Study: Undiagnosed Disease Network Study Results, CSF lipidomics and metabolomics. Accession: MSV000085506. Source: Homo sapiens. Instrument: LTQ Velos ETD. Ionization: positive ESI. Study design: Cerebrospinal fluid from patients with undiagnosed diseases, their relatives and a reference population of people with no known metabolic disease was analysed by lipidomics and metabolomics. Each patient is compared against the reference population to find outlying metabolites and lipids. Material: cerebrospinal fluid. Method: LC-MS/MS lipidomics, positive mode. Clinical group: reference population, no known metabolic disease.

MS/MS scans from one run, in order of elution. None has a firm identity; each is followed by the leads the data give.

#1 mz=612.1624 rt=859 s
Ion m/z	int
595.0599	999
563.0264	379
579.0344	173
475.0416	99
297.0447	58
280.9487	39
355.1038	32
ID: Reads as siloxane background ion. This scan alone may not settle the call.

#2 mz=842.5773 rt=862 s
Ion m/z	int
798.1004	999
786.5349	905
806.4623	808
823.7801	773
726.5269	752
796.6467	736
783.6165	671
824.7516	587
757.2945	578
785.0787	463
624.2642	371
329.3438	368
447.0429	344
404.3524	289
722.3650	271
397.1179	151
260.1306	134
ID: Best ion formula, uncertain: C50H76N5O6+. This ion alone may not settle the call.

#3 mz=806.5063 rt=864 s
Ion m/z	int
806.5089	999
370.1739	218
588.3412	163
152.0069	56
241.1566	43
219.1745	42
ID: [M+Na]+ of C48H69N3O6; a weak lead is CC(C)Cc1cc(Cn2c(=O)n(Cc3cc(CC(C)C)c(O)c(C(C)(C)C)c3)c(=O)n(Cc3cc(CC(C)C)c(O)c(C(C)(C)C)c3)c2=O)cc(C(C)(C)C)c1O or something close to it.
Structure candidates for C48H69N3O6 [M+Na]+, most likely first: Irganox 3114, CC(C)(C)c1cc(Cn2c(=O)n(Cc3cc(C(C)(C)C)c(O)c(C(C)(C)C)c3)c(=O)n(Cc3cc(C(C)(C)C)c(O)c(C(C)(C)C)c3)c2=O)cc(C(C)(C)C)c1O: 0.30; CC(C)Cc1cc(Cn2c(=O)n(Cc3cc(CC(C)C)c(O)c(C(C)(C)C)c3)c(=O)n(Cc3cc(CC(C)C)c(O)c(C(C)(C)C)c3)c2=O)cc(C(C)(C)C)c1O: 0.03; not listed: 0.67
Annotated peaks: 152.0069 = C3H3N3NaO3+; 219.1745 = C15H23O+; 241.1566 = C15H22NaO+; 370.1739 = C18H25N3NaO4+; 806.5089 = C48H69N3NaO6+ (precursor)

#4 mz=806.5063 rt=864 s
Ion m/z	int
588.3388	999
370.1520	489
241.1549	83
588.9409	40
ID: Ion C48H69N3NaO6+, likely [M+Na]+ of C48H69N3O6; structure open. Class: Benzene and substituted derivatives. This scan alone may not settle the call.
Structure candidates for C48H69N3O6 [M+Na]+, most likely first: Irganox 3114, CC(C)(C)c1cc(Cn2c(=O)n(Cc3cc(C(C)(C)C)c(O)c(C(C)(C)C)c3)c(=O)n(Cc3cc(C(C)(C)C)c(O)c(C(C)(C)C)c3)c2=O)cc(C(C)(C)C)c1O: 0.30; not listed: 0.70
Annotated peaks: 241.1549 = C12H21N2O3+; 370.1520 = C21H21N3NaO2+; 588.3388 = C33H47N3NaO5+

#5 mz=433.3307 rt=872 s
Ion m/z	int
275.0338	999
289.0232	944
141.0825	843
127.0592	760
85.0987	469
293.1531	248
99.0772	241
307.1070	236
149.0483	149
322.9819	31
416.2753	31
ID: Best ion formula, uncertain: C27H45O4+. This scan alone may not settle the call. Much of the strong signal is not assigned to this ion.

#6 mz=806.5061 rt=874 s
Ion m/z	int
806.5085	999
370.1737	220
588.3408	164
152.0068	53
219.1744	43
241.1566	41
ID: [M+Na]+ of C48H69N3O6; a weak lead is CC(C)Cc1cc(Cn2c(=O)n(Cc3cc(CC(C)C)c(O)c(C(C)(C)C)c3)c(=O)n(Cc3cc(CC(C)C)c(O)c(C(C)(C)C)c3)c2=O)cc(C(C)(C)C)c1O or something close to it. Class: Benzene and substituted derivatives.
Structure candidates for C48H69N3O6 [M+Na]+, most likely first: Irganox 3114, CC(C)(C)c1cc(Cn2c(=O)n(Cc3cc(C(C)(C)C)c(O)c(C(C)(C)C)c3)c(=O)n(Cc3cc(C(C)(C)C)c(O)c(C(C)(C)C)c3)c2=O)cc(C(C)(C)C)c1O: 0.30; CC(C)Cc1cc(Cn2c(=O)n(Cc3cc(CC(C)C)c(O)c(C(C)(C)C)c3)c(=O)n(Cc3cc(CC(C)C)c(O)c(C(C)(C)C)c3)c2=O)cc(C(C)(C)C)c1O: 0.03; not listed: 0.67
Annotated peaks: 152.0068 = C3H3N3NaO3+; 219.1744 = C15H23O+; 241.1566 = C15H22NaO+; 370.1737 = C18H25N3NaO4+; 806.5085 = C48H69N3NaO6+ (precursor)

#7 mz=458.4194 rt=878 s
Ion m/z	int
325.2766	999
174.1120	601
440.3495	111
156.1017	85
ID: Ion formula C27H56NO4+; adduct and structure open. This scan alone may not settle the call.

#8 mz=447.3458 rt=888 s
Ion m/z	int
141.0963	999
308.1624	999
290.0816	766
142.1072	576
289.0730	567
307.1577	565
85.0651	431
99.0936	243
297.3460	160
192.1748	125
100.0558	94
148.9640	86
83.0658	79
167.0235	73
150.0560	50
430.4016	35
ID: Best ion formula, uncertain: C28H47O4+. Much of the strong signal is not assigned to this ion.
